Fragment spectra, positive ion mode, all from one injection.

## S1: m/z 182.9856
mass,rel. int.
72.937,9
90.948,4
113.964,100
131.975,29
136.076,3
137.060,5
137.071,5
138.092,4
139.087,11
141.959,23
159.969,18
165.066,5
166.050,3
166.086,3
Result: Reads as inorganic or metal-containing ion. Elutes at 33 s.

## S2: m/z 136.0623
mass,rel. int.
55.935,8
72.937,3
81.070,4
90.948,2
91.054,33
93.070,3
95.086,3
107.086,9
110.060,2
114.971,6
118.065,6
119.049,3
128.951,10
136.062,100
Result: Best ion formula, uncertain: C5H6N5+. Elutes at 3 s.

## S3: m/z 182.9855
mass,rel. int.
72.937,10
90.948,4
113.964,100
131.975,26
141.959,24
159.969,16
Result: Reads as inorganic or metal-containing ion. Elutes at 66 s.

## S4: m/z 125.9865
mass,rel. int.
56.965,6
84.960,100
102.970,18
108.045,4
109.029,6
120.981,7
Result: Likely calcium adduct ion: CaC3H4NO2+. Elutes at 41 s.

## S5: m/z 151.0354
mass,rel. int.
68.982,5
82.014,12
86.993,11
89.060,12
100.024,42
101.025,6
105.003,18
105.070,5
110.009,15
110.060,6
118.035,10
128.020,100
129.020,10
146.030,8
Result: Likely magnesium adduct ion: MgC5H7N2O2+. Elutes at 65 s.

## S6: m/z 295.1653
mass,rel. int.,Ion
55.055,7,C4H7+
69.070,5,C5H9+
86.097,100,C5H12N+
87.100,4,
101.060,12,C5H9O2+
136.076,4,
149.107,4,
177.103,9,C10H13N2O+
182.082,8,C9H12NO3+
195.113,8,C10H15N2O2+
295.165,30,C15H23N2O4+ (precursor)
Result: Tentatively H-Leu-Tyr-OH, CC(C)CC(N)C(=O)NC(Cc1ccc(O)cc1)C(=O)O or a related isomer (C15H22N2O4, [M+H]+). Elutes at 63 s.
Ranked candidates for C15H22N2O4 [M+H]+: H-Leu-Tyr-OH, CC(C)CC(N)C(=O)NC(Cc1ccc(O)cc1)C(=O)O, p=62%; Ile-Tyr, CCC(C)C(N)C(=O)NC(Cc1ccc(O)cc1)C(=O)O, p=11%; other, p=27%

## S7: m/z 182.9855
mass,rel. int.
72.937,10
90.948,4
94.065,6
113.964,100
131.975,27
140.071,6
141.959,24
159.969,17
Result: Reads as inorganic or metal-containing ion. Elutes at 44 s.

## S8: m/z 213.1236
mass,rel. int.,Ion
70.065,10,C4H8N+
72.081,35,C4H10N+
73.029,17,C3H5O2+
96.044,9,C5H6NO+
116.071,65,C5H10NO2+ (C5H7NO lost)
119.016,100,
126.055,8,C6H8NO2+ (C4H9NO lost)
170.080,12,
177.102,27,C10H13N2O+ (2 H2O lost)
185.104,36,
195.113,41,C10H15N2O2+ (H2O lost)
196.097,10,C10H14NO3+ (NH3 lost)
198.077,11,
213.124,39,C10H17N2O3+ (precursor)
Result: Best ion formula, uncertain: C10H17N2O3+. Elutes at 33 s.

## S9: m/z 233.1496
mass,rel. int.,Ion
56.050,10,C3H6N+
58.066,4,
74.060,100,C3H8NO+
84.045,3,
86.097,27,C5H12N+
100.076,4,
101.071,4,C4H9N2O+
132.102,30,C6H14NO2+
187.144,22,C9H19N2O2+ (CH2O2 lost)
215.139,5,C10H19N2O3+ (H2O lost)
233.149,13,C10H21N2O4+ (precursor)
Result: Likely formula C10H20N2O4 ([M+H]+, ion C10H21N2O4+). Likely class: Carboxylic acids and derivatives. Elutes at 32 s.
Ranked candidates for C10H20N2O4 [M+H]+: Threonylleucine, CC(C)CC(NC(=O)C(N)C(C)O)C(=O)O, p=30%; Thr-Ile, CCC(C)C(NC(=O)C(N)C(C)O)C(=O)O, p=10%; other, p=60%

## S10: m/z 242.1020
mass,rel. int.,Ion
86.097,26,C5H12N+
98.060,23,C5H8NO+
111.044,25,C6H7O2+
126.055,37,C6H8NO2+
138.985,36,
152.071,36,C8H10NO2+ (C3H6O3 lost)
154.979,44,
156.995,76,
171.077,34,
175.005,39,
196.097,100,C10H14NO3+ (CH2O2 lost)
198.022,49,
218.995,49,
242.102,40,C11H16NO5+ (precursor)
Result: Best ion formula, uncertain: C11H16NO5+. Elutes at 50 s.

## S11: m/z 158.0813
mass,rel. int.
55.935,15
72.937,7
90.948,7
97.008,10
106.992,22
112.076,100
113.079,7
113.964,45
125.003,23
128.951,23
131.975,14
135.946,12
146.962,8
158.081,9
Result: Likely formula C7H11NO3 ([M+H]+, ion C7H12NO3+). Much of the strong signal is not assigned to this ion. Elutes at 48 s.

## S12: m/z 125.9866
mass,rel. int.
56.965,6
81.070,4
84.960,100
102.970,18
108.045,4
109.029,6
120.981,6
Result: Likely calcium adduct ion: CaC3H4NO2+. Elutes at 65 s.

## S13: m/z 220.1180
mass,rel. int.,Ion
81.034,30,C5H5O+
87.044,17,C4H7O2+
89.042,19,
90.055,100,C3H8NO2+
90.977,54,
96.044,15,C5H6NO+
110.060,15,C6H8NO+
111.044,30,C6H7O2+
175.087,33,
176.107,22,
184.098,29,C9H14NO3+ (2 H2O lost)
202.051,14,
202.108,35,C9H16NO4+ (H2O lost)
220.118,42,C9H18NO5+ (precursor)
Result: Tentatively pantothenic acid, CC(C)(CO)C(O)C(=O)NCCC(=O)O (C9H17NO5, [M+H]+). Elutes at 45 s.
Ranked candidates for C9H17NO5 [M+H]+: pantothenic acid, CC(C)(CO)C(O)C(=O)NCCC(=O)O, p=58%; other, p=42%

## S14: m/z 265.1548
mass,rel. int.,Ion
55.055,3,C4H7+
80.050,3,C5H6N+
84.081,2,C5H10N+
96.044,6,C5H6NO+
101.060,4,C5H9O2+
120.081,8,C8H10N+
122.071,4,
140.071,3,C7H10NO2+
165.102,20,C9H13N2O+
166.087,3,C9H12NO2+ (C5H9NO lost)
179.082,2,C9H11N2O2+ (C5H10O lost)
220.083,5,
248.091,3,
265.155,100,C14H21N2O3+ (precursor)
Result: Best ion formula, uncertain: C14H21N2O3+. Elutes at 54 s.

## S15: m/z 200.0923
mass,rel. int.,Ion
70.065,12,C4H8N+
126.092,14,C7H12NO+ (C2H2O3 lost)
128.951,27,
131.975,17,
146.962,9,
154.086,100,C8H12NO2+ (CH2O2 lost)
155.070,12,C8H11O3+ (CH3NO lost)
155.089,9,
158.961,10,
165.091,14,
182.082,25,C9H12NO3+ (H2O lost)
183.066,11,C9H11O4+ (NH3 lost)
184.091,20,
200.092,29,C9H14NO4+ (precursor)
Result: Best ion formula, uncertain: C9H14NO4+. Elutes at 42 s.

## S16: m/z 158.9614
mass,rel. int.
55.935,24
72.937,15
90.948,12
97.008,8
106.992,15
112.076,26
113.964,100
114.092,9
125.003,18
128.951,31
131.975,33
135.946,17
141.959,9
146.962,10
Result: Reads as inorganic or metal-containing ion. Elutes at 52 s.

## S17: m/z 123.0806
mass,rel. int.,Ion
56.965,4,
67.055,10,C5H7+ (C3H4O lost)
79.018,8,C5H3O+ (C3H8 lost)
79.054,8,C6H7+ (C2H4O lost)
80.050,7,
81.070,4,C6H9+ (C2H2O lost)
95.049,18,C6H7O+ (C2H4 lost)
95.086,5,C7H11+ (CO lost)
96.044,12,
96.081,6,
100.024,5,
105.070,8,C8H9+ (H2O lost)
112.040,4,
123.081,100,C8H11O+ (precursor)
Result: Likely formula C8H10O ([M+H]+, ion C8H11O+). Elutes at 50 s.
Ranked candidates for C8H10O [M+H]+: 4-Ethylphenol, CCc1ccc(O)cc1, p=6%; 2-Phenylethanol, OCCc1ccccc1, p=3%; 2-Ethylphenol, CCc1ccccc1O, p=3%; other, p=88%

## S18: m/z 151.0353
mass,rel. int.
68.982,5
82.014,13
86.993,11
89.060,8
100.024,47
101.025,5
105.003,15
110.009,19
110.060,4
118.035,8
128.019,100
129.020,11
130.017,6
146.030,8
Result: Likely magnesium adduct ion: MgC5H7N2O2+. Elutes at 5 s.

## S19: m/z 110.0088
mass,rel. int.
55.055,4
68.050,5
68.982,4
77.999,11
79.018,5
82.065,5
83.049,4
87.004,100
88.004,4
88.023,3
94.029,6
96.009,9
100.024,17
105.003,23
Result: Likely magnesium adduct ion: MgC3H4NO2+. Elutes at 65 s.

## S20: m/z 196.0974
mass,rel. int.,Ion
55.055,22,C4H7+
70.065,14,C4H8N+
81.034,18,C5H5O+
83.049,9,C5H7O+
87.044,11,C4H7O2+
96.044,78,C5H6NO+
101.060,45,C5H9O2+ (C5H5NO lost)
110.060,15,C6H8NO+ (C4H6O2 lost)
116.071,11,C5H10NO2+ (C5H4O lost)
150.092,8,C9H12NO+ (CH2O2 lost)
173.030,5,
178.087,12,C10H12NO2+ (H2O lost)
191.040,5,
196.097,100,C10H14NO3+ (precursor)
Result: Likely formula C10H13NO3 ([M+H]+, ion C10H14NO3+). Elutes at 27 s.

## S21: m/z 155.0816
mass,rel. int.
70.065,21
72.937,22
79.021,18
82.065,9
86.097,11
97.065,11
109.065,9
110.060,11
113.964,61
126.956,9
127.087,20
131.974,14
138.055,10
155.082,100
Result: Likely formula C7H10N2O2 ([M+H]+, ion C7H11N2O2+). Elutes at 59 s.

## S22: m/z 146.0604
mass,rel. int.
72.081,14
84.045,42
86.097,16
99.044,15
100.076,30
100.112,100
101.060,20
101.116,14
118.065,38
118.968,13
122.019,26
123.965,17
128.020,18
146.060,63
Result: The ion is C9H8NO+. Much of the strong signal is not assigned to this ion. Elutes at 62 s.

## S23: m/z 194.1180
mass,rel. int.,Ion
70.065,19,C4H8N+
80.050,14,C5H6N+
89.060,51,
96.044,11,C5H6NO+ (C6H10O lost)
133.086,12,
135.045,19,C8H7O2+ (C3H9N lost)
138.067,30,
142.979,12,
148.076,11,C9H10NO+ (C2H6O lost)
149.108,18,
150.055,12,C8H8NO2+ (C3H8 lost)
150.091,11,C9H12NO+ (C2H4O lost)
170.973,20,
194.118,100,C11H16NO2+ (precursor)
Result: Best ion formula, uncertain: C11H16NO2+. Elutes at 56 s.

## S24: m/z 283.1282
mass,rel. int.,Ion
70.065,55,C4H8N+
89.060,46,C4H9O2+
101.060,44,C5H9O2+
110.072,41,
156.077,35,
183.113,52,C9H15N2O2+
188.071,55,C11H10NO2+ (C2H9NO3 lost)
192.066,54,C10H10NO3+ (C3H9NO2 lost)
208.061,58,C10H10NO4+ (C3H9NO lost)
238.071,57,C11H12NO5+ (C2H7N lost)
250.071,31,
266.102,34,C13H16NO5+ (NH3 lost)
267.134,36,
283.129,100,C13H19N2O5+ (precursor)
Result: Best ion formula, uncertain: C13H19N2O5+. This scan alone may not settle the call. Elutes at 45 s.

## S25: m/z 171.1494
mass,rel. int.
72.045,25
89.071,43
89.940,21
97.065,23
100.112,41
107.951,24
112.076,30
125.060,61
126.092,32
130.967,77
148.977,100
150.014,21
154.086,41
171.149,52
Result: Best ion formula, uncertain: C9H19N2O+. This scan alone may not settle the call. Much of the strong signal is not assigned to this ion. Elutes at 66 s.

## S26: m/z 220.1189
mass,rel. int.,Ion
56.050,4,C3H6N+
72.081,14,C4H10N+
74.060,36,C3H8NO+
84.044,3,C4H6NO+
86.097,14,
118.086,8,
125.024,7,
134.956,3,
148.062,12,C6H6N5+ from *CNc1nc[nH]c2ncnc1-2
150.951,5,
160.062,5,C7H6N5+ (C3H8O lost)
173.129,5,
202.109,8,C10H12N5+ (H2O lost)
220.119,100,C10H14N5O+ (precursor)
Result: Likely Zeatin, CC(=CCNc1nc[nH]c2ncnc1-2)CO (C10H13N5O, [M+H]+). Likely class: Imidazopyrimidines. Elutes at 20 s.
Ranked candidates for C10H13N5O [M+H]+: Zeatin, CC(=CCNc1nc[nH]c2ncnc1-2)CO, p=81%; other, p=19%

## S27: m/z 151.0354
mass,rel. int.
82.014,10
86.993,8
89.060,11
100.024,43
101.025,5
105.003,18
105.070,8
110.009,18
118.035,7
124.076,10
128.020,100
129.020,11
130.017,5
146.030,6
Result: Likely magnesium adduct ion: MgC5H7N2O2+. Elutes at 54 s.

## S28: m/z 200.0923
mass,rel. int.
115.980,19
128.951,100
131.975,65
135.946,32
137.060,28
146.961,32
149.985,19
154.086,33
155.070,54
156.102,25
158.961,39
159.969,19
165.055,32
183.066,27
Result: Best ion formula, uncertain: C9H14NO4+. Much of the strong signal is not assigned to this ion. Elutes at 64 s.

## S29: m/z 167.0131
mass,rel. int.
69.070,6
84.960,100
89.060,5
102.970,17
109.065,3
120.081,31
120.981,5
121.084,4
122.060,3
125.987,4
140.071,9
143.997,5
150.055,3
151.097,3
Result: Likely calcium adduct ion: CaC5H7N2O2+. Elutes at 46 s.
